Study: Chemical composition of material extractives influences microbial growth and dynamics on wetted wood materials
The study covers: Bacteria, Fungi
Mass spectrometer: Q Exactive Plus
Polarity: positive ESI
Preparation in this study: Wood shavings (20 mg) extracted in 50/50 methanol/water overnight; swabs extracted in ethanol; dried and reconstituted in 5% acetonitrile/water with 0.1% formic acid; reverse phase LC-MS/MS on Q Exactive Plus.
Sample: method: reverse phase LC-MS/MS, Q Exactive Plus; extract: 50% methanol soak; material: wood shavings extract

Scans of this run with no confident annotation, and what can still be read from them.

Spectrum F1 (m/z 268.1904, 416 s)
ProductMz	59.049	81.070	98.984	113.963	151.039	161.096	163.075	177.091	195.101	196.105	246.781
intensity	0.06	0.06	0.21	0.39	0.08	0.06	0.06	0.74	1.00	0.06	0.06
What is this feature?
The ion is C15H26NO3+. Some main peaks are unassigned, so the spectrum may be mixed.

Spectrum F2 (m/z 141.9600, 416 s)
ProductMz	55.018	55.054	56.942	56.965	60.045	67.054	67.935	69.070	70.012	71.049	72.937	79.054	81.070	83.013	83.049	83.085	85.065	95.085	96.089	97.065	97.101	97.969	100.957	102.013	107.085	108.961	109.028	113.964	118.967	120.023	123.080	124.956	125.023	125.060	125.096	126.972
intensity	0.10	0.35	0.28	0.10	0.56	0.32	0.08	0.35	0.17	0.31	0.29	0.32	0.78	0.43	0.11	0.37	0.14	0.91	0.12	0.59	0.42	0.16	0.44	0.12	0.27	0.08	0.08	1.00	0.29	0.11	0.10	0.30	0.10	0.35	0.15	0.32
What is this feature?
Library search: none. No confident formula.

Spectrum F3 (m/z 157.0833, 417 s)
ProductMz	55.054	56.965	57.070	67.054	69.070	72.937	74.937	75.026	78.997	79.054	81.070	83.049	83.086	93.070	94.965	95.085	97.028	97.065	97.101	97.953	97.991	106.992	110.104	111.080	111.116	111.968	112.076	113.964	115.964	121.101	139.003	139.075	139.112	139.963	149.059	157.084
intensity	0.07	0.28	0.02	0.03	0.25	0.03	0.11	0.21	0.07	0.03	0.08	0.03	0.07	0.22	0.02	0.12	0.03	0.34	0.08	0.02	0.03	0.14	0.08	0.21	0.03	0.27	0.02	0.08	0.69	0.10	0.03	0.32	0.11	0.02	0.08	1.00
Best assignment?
Best ion formula, uncertain: C6H14NaO3+. A better scan would help confirm this. Some main peaks are unassigned, so the spectrum may be mixed.

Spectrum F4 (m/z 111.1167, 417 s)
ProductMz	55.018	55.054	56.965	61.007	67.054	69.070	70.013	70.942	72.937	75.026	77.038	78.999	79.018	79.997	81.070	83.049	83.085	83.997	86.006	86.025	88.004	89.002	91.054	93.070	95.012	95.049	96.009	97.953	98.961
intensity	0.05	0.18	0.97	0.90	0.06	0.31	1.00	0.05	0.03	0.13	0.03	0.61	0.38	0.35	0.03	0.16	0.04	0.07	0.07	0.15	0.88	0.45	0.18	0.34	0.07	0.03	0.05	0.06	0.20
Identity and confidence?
Best ion formula, uncertain: C8H15+. May be an in-source fragment. Some main peaks are unassigned, so the spectrum may be mixed.

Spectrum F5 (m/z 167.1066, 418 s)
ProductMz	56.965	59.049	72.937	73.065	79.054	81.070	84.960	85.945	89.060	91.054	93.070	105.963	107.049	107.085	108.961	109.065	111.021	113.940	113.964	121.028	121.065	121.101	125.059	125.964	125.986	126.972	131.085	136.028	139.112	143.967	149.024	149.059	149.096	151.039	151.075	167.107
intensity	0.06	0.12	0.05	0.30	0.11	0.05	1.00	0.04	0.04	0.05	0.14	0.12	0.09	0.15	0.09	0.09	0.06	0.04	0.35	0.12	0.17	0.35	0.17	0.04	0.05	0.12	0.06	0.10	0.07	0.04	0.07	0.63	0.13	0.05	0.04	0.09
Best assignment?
The ion is C10H15O2+. Some main peaks are unassigned, so the spectrum may be mixed.

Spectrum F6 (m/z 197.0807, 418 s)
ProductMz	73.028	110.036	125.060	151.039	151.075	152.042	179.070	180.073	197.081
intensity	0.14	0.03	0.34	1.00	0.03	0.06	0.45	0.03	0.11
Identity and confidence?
Tentatively beta-Hydroxypropiovanillone, COc1cc(C(=O)CCO)ccc1O (C10H12O4, [M+H]+). Class: Organooxygen compounds.
Peaks:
73.028 C3H5O2+ (C7H8O2 lost)
125.060 C7H9O2+ (C3H4O2 lost)
151.039 C8H7O3+ (C2H6O lost)
179.070 C10H11O3+ (H2O lost)
197.081 C10H13O4+ (precursor)
Possible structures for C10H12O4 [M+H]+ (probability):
0.58 beta-Hydroxypropiovanillone, COc1cc(C(=O)CCO)ccc1O
0.03 3-hydroxy-1-(3-hydroxy-4-methoxyphenyl)propan-1-one, COc1ccc(C(=O)CCO)cc1O
0.39 not listed

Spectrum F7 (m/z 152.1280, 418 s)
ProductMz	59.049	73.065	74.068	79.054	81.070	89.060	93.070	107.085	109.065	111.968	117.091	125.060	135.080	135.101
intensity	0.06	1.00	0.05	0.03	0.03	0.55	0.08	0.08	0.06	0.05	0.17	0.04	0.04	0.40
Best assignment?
Tentatively 2-(2-Ethoxyethoxy)ethanol, CCOCCOCCO (C6H14O3, [M+NH4]+).
Peaks:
59.049 C3H7O+ (C3H11NO2 lost)
73.065 C4H9O+ (C2H9NO2 lost)
89.060 C4H9O2+ (C2H9NO lost)
117.091 C6H13O2+ (H2O + NH3 lost)
135.101 C6H15O3+ (NH3 lost)
Possible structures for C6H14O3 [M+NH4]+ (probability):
0.50 2-(2-Ethoxyethoxy)ethanol, CCOCCOCCO
0.50 not listed

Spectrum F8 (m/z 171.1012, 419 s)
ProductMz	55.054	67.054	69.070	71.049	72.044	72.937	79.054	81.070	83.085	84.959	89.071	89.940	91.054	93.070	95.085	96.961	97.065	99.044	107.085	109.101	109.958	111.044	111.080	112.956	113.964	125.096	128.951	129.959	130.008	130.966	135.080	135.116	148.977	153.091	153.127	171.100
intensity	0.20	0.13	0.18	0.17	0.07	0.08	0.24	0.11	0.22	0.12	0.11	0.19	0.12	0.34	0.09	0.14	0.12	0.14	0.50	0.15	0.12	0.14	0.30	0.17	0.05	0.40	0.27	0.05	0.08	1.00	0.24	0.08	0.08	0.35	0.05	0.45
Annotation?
Ion C9H15O3+, likely [M+H]+ of C9H14O3; structure open.
Peaks:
55.054 C4H7+ (C5H8O3 lost)
67.054 C5H7+ (C4H8O3 lost)
69.070 C5H9+ (C4H6O3 lost)
71.049 C4H7O+ (C5H8O2 lost)
79.054 C6H7+ (C3H8O3 lost)
81.070 C6H9+ (C3H6O3 lost)
83.085 C6H11+ (C3H4O3 lost)
91.054 C7H7+ (C2H8O3 lost)
93.070 C7H9+ (C2H6O3 lost)
95.085 C7H11+ (C2H4O3 lost)
97.065 C6H9O+ (C3H6O2 lost)
99.044 C5H7O2+ (C4H8O lost)
107.085 C8H11+ (CH2O2 + H2O lost)
109.101 C8H13+ (CH2O3 lost)
111.044 C6H7O2+ (C3H8O lost)
111.080 C7H11O+ (C2H4O2 lost)
125.096 C8H13O+ (CH2O2 lost)
135.080 C9H11O+ (2 H2O lost)
153.091 C9H13O2+ (H2O lost)
171.100 C9H15O3+ (precursor)

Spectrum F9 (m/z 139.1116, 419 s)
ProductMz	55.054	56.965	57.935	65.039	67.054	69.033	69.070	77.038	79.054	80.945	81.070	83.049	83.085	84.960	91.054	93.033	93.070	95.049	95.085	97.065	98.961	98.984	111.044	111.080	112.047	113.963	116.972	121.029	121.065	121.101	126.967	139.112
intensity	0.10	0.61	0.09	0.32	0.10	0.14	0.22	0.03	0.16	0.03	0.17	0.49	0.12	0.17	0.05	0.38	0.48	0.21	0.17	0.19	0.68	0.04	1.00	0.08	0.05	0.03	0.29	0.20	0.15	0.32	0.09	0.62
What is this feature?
The ion is C9H15O+.

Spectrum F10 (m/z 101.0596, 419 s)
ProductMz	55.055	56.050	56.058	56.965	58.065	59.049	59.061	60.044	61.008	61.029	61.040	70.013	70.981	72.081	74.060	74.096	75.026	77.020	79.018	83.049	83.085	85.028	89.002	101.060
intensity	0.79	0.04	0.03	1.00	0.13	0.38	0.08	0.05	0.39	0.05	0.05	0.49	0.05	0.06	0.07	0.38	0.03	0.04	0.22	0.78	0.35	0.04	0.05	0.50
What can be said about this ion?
Ion C5H9O2+, likely [M+H]+ of C5H8O2; structure open.

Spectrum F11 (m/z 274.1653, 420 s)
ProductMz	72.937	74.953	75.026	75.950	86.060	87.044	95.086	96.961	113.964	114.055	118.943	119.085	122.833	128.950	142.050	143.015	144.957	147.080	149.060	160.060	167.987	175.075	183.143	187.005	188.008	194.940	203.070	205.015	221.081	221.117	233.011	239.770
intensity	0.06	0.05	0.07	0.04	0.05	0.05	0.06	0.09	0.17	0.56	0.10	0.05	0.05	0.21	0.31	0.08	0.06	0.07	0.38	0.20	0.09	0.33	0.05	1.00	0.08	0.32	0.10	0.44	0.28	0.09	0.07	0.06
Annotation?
Best ion formula, uncertain: C13H24NO5+. A better scan would help confirm this. Some main peaks are unassigned, so the spectrum may be mixed.

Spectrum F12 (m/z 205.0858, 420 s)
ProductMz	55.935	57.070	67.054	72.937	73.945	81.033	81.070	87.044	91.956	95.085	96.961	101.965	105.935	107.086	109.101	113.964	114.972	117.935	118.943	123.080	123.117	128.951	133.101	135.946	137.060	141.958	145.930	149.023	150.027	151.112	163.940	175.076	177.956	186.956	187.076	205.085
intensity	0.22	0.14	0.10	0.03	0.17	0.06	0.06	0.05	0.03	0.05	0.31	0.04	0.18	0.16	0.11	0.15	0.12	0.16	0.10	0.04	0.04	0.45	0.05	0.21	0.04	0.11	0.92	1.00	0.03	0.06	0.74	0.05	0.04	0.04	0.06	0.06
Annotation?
Best ion formula, uncertain: C12H13O3+. Some main peaks are unassigned, so the spectrum may be mixed.

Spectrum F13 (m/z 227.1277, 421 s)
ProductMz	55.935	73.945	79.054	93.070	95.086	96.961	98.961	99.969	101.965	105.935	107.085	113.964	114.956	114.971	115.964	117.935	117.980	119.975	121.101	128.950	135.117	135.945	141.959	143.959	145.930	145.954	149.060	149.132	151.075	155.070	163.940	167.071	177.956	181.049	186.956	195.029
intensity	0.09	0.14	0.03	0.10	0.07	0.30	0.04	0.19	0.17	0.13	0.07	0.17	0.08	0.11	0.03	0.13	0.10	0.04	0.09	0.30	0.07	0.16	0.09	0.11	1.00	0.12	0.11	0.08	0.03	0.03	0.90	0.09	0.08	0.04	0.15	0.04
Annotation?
Reads as inorganic or metal-containing ion.

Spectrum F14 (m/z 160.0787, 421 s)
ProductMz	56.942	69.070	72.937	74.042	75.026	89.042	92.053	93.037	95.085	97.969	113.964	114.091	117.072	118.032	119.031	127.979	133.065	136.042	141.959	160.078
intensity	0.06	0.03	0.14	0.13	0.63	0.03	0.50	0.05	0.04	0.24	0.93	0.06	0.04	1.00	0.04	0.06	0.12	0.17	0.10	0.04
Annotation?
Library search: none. No confident formula. Neutral losses: C3H6 to 118.032. Small ions: 114.091 C6H12NO+.

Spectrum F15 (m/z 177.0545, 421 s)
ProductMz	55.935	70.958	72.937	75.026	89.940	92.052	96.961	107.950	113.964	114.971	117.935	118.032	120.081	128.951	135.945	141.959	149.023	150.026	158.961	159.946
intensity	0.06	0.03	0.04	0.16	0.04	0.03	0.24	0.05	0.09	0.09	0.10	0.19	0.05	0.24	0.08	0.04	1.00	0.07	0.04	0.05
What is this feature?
Tentatively Monoethyl phthalate, CCOC(=O)c1ccccc1C(=O)O (C10H10O4, [M+H-H2O]+).
Peaks:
149.023 C8H5O3+ (C2H4 lost)
Possible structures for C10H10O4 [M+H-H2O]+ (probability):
0.52 Monoethyl phthalate, CCOC(=O)c1ccccc1C(=O)O
0.48 not listed
